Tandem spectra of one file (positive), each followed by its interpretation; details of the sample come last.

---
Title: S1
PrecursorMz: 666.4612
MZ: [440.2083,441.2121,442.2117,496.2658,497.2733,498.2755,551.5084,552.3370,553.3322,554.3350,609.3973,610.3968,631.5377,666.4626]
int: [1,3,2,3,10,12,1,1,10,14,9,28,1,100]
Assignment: Mass differences fit C4H8 to 610.3968. Formula candidates: C34H68NO9S+, score 0.12. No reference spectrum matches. Retention 458 s.

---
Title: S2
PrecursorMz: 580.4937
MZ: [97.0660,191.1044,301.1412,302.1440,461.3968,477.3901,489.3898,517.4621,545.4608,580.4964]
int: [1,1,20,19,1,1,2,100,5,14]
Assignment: Fragments: 545.4608 C35H61O4+, 517.4621 C34H61O3+. Best ion formula, uncertain: C35H66NO5+. (p = 0.58). Retention 438 s.

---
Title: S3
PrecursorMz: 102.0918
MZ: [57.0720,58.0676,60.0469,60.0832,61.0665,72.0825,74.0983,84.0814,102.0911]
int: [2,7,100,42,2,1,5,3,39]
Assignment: Best ion formula, uncertain: C5H12NO+. Retention 541 s.

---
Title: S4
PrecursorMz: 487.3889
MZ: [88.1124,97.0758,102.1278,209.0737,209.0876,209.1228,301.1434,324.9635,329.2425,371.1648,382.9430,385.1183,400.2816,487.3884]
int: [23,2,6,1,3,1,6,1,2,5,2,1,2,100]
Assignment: Small ions: 102.1278 C6H16N+, 88.1124 C5H14N+. No formula scored well. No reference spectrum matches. Retention 715 s.

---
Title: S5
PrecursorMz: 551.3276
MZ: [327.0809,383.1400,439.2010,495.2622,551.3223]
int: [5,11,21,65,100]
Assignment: Mass differences fit C4H8 to 495.2622. Peaks explained: 495.2622 C30H40O4P+, 439.2010 C26H32O4P+, 383.1400 C22H24O4P+. Likely formula C34H47O4P ([M+H]+, ion C34H48O4P+). (p = 0.75). Retention 455 s.
Ranked candidates for C34H47O4P [M+H]+: 0.28 bis(2,4-ditert-butylphenyl) phenyl phosphate, CC(C)(C)c1ccc(OP(=O)(Oc2ccccc2)Oc2ccc(C(C)(C)C)cc2C(C)(C)C)c(C(C)(C)C)c1 | 0.03 CC(C)(C)c1ccc(OP(=O)(Oc2ccc(C(C)(C)C)cc2)Oc2ccc(C(C)(C)C)cc2C(C)(C)C)cc1 (in silico) | 0.69 other

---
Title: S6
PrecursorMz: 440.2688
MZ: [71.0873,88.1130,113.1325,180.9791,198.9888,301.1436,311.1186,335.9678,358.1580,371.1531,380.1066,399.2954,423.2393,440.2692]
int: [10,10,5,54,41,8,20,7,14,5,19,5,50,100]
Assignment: Mass differences fit NH3 to 423.2393. Peaks explained: 423.2393 C20H39O7S+, 311.1186 C12H23O7S+, 180.9791 C4H5O6S+, 113.1325 C8H17+. [M+NH4]+ of C20H38O7S, probably Docusate, CCCCC(CC)COC(=O)CC(C(=O)OCC(CC)CCCC)S(=O)(=O)O. Class: Fatty Acyls. (p = 0.74). Retention 721 s.
Ranked candidates for C20H38O7S [M+NH4]+: 0.74 Docusate, CCCCC(CC)COC(=O)CC(C(=O)OCC(CC)CCCC)S(=O)(=O)O | 0.04 1,4-dioctoxy-1,4-dioxobutane-2-sulfonic acid, CCCCCCCCOC(=O)CC(C(=O)OCCCCCCCC)S(=O)(=O)O | 0.22 other

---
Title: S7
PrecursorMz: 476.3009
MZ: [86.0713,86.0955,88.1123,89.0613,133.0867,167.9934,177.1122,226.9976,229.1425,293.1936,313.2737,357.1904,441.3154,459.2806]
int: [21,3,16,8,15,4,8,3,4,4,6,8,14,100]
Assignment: Small ions: 89.0613 C4H9O2+, 88.1123 C5H14N+. No formula scored well. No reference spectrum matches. Retention 741 s.

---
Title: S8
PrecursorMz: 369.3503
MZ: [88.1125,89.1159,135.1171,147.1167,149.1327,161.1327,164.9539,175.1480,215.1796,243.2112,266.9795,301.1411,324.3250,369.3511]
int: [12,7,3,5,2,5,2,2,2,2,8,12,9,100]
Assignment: Peaks explained: 161.1327 C12H17+, 147.1167 C11H15+, 135.1171 C10H15+. Ion formula C27H45+; adduct and structure open. Retention 644 s.

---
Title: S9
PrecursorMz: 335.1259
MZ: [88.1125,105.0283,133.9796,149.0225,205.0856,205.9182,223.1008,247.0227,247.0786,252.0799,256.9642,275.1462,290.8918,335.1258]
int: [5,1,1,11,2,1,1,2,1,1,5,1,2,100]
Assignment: Best ion formula, uncertain: C19H20NaO4+. Another ion of the same compound would help confirm this. Retention 711 s.

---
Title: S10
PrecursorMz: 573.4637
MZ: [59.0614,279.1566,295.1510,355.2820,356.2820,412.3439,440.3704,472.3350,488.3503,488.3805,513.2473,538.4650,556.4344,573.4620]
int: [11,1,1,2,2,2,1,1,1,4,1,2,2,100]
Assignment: Best ion formula, uncertain: C35H66KO3+. Another ion of the same compound would help confirm this. Retention 437 s.

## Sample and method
Organism: Mus musculus
Genotype: wild type
Material: tibialis anterior skeletal muscle
Method: positive mode
Study: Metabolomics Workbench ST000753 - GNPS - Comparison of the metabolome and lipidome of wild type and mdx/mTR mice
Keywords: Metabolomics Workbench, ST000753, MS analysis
